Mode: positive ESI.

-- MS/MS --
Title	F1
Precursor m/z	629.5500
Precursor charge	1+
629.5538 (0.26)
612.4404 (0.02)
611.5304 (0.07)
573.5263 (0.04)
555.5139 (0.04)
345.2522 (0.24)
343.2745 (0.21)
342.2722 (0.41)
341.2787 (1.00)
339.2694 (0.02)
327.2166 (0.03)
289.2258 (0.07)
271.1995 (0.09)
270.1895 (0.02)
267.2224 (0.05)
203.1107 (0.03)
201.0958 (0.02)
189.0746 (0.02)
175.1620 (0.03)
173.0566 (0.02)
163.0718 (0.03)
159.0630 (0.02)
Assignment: Best ion formula, uncertain: C41H73O4+. A better scan would help confirm this. Some main peaks are unassigned, so the spectrum may be mixed. It comes off at 32.3 min.

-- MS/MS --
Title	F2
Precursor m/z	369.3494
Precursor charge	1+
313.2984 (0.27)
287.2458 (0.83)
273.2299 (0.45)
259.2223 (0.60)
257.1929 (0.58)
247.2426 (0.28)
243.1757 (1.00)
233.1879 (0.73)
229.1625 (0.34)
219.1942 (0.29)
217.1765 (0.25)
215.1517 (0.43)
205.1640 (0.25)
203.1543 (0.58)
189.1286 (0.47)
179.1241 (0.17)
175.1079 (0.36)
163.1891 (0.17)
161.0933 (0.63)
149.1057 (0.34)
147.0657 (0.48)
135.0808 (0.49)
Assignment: Composition C27H45+; not identified further. A better scan would help confirm this. Some main peaks are unassigned, so the spectrum may be mixed. It comes off at 41.2 min.

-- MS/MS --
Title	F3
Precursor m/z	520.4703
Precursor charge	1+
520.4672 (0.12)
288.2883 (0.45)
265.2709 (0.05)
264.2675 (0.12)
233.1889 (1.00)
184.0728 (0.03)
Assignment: Formula candidates: C33H62NO3+ 0.88. If right, neutral C33H61NO3, [M+H]+. Assuming C33H62NO3+: fragment formulas: 288.2883 C17H38NO2+, 264.2675 C18H34N+, 233.1889 C16H25O+. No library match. It comes off at 32.1 min.

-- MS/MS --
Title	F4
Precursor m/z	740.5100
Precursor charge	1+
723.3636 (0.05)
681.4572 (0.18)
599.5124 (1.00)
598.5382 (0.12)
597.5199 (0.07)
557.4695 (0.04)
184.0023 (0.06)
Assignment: Best ion formula, uncertain: C41H73NO8P+. The selected precursor is its M+2 isotope peak. It comes off at 35.0 min.

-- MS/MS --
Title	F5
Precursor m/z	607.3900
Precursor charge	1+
551.3259 (0.06) C34H48O4P+ loss of C4H8
495.2633 (1.00) C30H40O4P+ loss of C8H16
439.2013 (0.23) C26H32O4P+ loss of C12H24
383.1381 (0.02)
135.1162 (0.03)
123.1164 (0.02)
121.1005 (0.04)
111.1165 (0.02)
109.1007 (0.06) C8H13+
97.1008 (0.05) C7H13+
96.0886 (0.02)
95.0852 (0.11) C7H11+
Assignment: C38H56O4P+; most likely C38H55O4P as [M+H]+. No structure assigned. It comes off at 30.6 min.
Candidates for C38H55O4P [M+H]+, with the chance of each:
- CC(C)(C)c1ccc(OP(=O)(Oc2ccc(C(C)(C)C)cc2C(C)(C)C)Oc2ccc(C(C)(C)C)cc2C(C)(C)C)cc1 (in silico), p=15%
- (2-tert-butylphenyl) bis(2,4-ditert-butylphenyl) phosphate, CC(C)(C)c1ccc(OP(=O)(Oc2ccccc2C(C)(C)C)Oc2ccc(C(C)(C)C)cc2C(C)(C)C)c(C(C)(C)C)c1, p=6%
- something else, p=79%

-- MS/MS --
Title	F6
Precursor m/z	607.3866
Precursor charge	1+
551.3264 (0.18) C34H48O4P+ loss of C4H8
495.2635 (1.00) C30H40O4P+ loss of C8H16
439.2015 (0.80) C26H32O4P+ loss of C12H24
383.1388 (0.17) C22H24O4P+
109.1008 (0.04)
97.1009 (0.03)
95.0853 (0.05) C7H11+
Assignment: C38H56O4P+; most likely C38H55O4P as [M+H]+. No structure assigned. It comes off at 38.9 min.
Candidates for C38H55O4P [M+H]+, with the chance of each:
- CC(C)(C)c1ccc(OP(=O)(Oc2ccc(C(C)(C)C)cc2C(C)(C)C)Oc2ccc(C(C)(C)C)cc2C(C)(C)C)cc1 (in silico), p=16%
- (2-tert-butylphenyl) bis(2,4-ditert-butylphenyl) phosphate, CC(C)(C)c1ccc(OP(=O)(Oc2ccccc2C(C)(C)C)Oc2ccc(C(C)(C)C)cc2C(C)(C)C)c(C(C)(C)C)c1, p=4%
- something else, p=80%

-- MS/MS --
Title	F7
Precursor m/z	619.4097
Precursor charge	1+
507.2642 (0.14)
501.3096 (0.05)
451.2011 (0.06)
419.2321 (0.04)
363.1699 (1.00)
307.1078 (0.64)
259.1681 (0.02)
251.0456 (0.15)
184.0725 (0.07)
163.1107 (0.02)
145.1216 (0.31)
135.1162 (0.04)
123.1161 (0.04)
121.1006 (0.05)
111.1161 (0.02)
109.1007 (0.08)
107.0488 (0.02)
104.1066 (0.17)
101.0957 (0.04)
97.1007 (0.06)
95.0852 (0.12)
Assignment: By mass alone: 109.1007 C8H13+, 104.1066 C5H14NO+, 97.1007 C7H13+, 95.0852 C7H11+. Commonly read as 104.1066 (choline), though other structures fit. No formula scored well. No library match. It comes off at 31.0 min.

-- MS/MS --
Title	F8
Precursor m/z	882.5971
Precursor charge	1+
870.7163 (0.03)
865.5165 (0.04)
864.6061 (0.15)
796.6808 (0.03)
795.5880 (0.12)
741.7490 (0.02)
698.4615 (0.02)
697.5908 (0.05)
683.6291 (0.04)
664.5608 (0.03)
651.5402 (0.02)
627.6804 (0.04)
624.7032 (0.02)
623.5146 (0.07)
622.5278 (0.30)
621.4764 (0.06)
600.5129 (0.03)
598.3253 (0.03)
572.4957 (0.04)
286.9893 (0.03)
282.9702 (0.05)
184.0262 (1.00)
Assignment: Best ion formula, uncertain: C52H85NO8P+. Some main peaks are unassigned, so the spectrum may be mixed. It comes off at 36.4 min.

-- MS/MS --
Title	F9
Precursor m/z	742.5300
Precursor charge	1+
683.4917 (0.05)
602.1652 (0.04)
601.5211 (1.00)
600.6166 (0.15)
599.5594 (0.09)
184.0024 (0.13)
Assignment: Best ion formula, uncertain: C39H78NNaO8P+. A better scan would help confirm this. It comes off at 39.7 min.

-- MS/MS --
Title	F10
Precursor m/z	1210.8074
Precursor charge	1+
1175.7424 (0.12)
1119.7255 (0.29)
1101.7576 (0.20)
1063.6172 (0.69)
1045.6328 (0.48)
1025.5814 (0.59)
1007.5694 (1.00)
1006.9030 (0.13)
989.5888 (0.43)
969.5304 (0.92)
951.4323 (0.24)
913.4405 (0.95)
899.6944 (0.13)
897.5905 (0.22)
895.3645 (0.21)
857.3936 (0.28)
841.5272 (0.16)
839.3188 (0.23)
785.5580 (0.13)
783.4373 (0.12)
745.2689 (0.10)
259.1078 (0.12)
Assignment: Best ion formula, uncertain: C61H109N11NaO12+. Some main peaks are unassigned, so the spectrum may be mixed. It comes off at 34.6 min.

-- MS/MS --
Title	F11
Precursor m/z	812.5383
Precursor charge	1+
794.6063 (0.05)
725.5176 (0.11)
714.5711 (0.05)
671.5574 (0.02)
627.5671 (1.00) C42H75O3+ loss of C2H4NO7P
605.5903 (0.11)
475.2770 (0.04)
207.9645 (0.10)
184.0106 (0.03)
Assignment: Best ion formula, uncertain: C44H79NO10P+. It comes off at 30.0 min.

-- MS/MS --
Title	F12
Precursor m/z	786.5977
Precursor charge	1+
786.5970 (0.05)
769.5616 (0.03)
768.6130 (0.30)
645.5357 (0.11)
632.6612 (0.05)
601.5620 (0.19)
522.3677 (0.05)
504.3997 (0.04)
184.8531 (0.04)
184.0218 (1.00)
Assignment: Composition C44H85NO8P+; not identified further. A better scan would help confirm this. It comes off at 32.2 min.

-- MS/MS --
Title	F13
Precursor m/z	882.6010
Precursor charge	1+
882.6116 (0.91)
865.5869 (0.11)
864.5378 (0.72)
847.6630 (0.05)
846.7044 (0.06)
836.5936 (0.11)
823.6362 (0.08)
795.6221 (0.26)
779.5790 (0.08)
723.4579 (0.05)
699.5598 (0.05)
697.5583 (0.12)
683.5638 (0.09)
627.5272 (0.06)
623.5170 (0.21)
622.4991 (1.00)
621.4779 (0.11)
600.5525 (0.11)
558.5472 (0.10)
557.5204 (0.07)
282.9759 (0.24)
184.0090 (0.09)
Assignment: Best ion formula, uncertain: C45H89NO13P+. Another ion of the same compound would help confirm this. It comes off at 31.5 min.

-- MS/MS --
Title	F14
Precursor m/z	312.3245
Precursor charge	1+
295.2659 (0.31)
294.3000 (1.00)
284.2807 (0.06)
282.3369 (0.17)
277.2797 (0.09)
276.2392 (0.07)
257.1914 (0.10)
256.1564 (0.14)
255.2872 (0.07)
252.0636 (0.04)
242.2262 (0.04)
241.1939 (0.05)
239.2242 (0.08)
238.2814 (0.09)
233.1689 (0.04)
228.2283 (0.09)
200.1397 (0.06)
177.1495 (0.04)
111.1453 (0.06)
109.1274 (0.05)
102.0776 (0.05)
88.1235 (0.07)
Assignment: Best ion formula, uncertain: C20H42NO+. It comes off at 29.8 min.

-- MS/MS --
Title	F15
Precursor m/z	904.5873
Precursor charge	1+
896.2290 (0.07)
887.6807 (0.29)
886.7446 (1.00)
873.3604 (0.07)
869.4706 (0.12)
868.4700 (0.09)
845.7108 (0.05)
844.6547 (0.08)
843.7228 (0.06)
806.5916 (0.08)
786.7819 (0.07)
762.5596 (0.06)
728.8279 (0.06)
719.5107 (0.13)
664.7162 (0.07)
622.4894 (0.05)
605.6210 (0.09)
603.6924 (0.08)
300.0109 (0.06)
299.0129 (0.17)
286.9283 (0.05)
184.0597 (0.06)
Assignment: Best ion formula, uncertain: C47H87NO13P+. Some main peaks are unassigned, so the spectrum may be mixed. It comes off at 29.7 min.

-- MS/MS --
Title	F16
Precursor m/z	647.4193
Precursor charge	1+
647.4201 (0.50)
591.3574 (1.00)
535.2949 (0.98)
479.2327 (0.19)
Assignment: Neutral losses: C4H8 to 591.3574. Formula candidates: C30H63O14+ 0.60. If right, neutral C30H62O14, [M+H]+. Assuming C30H63O14+: peaks explained: 591.3574 C26H55O14+, 535.2949 C22H47O14+, 479.2327 C18H39O14+. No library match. It comes off at 34.0 min.

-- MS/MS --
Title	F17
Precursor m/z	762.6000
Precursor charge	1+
745.5743 (0.02)
744.5913 (1.00) C49H78NO4+ loss of H2O
621.5479 (0.35) C42H71NO2+•
605.5693 (0.02)
603.5177 (0.04)
577.5320 (0.97) C41H69O+ loss of C8H11NO4
563.5552 (0.02)
524.4179 (0.02)
508.4256 (0.11) C35H56O2+•
507.4151 (0.29) C35H55O2+
506.4191 (0.12) C31H56NO4+
496.3121 (0.17)
478.4236 (0.02)
185.9899 (0.03)
184.9563 (0.09)
183.9948 (0.71)
Assignment: Best ion formula, uncertain: C49H80NO5+. It comes off at 31.8 min.

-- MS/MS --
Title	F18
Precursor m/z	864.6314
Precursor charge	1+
733.5936 (0.14) C45H81O7+ loss of CH9NO6
732.6061 (0.02)
702.5690 (0.13)
541.1662 (0.05)
540.5447 (1.00)
522.5470 (0.08)
Assignment: Composition C46H90NO13+; not identified further. A better scan would help confirm this. It comes off at 38.4 min.

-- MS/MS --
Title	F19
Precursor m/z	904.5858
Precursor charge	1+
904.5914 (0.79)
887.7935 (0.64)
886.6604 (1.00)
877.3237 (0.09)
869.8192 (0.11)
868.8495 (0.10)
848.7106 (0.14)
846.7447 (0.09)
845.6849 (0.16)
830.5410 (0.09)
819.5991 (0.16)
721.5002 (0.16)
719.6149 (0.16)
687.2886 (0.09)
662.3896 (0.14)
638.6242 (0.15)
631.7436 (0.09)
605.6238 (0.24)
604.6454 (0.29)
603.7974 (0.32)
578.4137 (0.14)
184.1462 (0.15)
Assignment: Best ion formula, uncertain: C47H87NO13P+. Some main peaks are unassigned, so the spectrum may be mixed. It comes off at 32.8 min.

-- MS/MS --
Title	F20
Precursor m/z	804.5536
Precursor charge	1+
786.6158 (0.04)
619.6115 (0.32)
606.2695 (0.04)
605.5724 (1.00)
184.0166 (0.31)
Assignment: Best ion formula, uncertain: C46H79NO8P+. A better scan would help confirm this. It comes off at 32.6 min.

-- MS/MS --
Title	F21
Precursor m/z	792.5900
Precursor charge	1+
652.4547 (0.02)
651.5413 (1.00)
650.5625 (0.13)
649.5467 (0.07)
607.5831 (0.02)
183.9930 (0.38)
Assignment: Best ion formula, uncertain: C46H83NO7P+. A better scan would help confirm this. It comes off at 38.9 min.

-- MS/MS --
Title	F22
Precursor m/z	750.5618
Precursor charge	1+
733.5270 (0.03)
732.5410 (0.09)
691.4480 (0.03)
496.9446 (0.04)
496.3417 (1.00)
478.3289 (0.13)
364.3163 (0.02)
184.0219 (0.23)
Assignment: Best ion formula, uncertain: C40H81NO9P+. A better scan would help confirm this. It comes off at 32.1 min.

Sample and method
Sample origin: Homo sapiens
Mass spectrometer: LTQ Orbitrap Velos
Preparation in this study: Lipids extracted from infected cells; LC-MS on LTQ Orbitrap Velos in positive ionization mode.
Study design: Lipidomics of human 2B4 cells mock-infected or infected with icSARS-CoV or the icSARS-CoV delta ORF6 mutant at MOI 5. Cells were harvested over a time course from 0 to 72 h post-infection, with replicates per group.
Sample: time: 60 h post-infection; strain: 2B4; method: lipidomics, positive ionization, LTQ Orbitrap Velos; material: cells; treatment: mock infection; dose: MOI 5
Title: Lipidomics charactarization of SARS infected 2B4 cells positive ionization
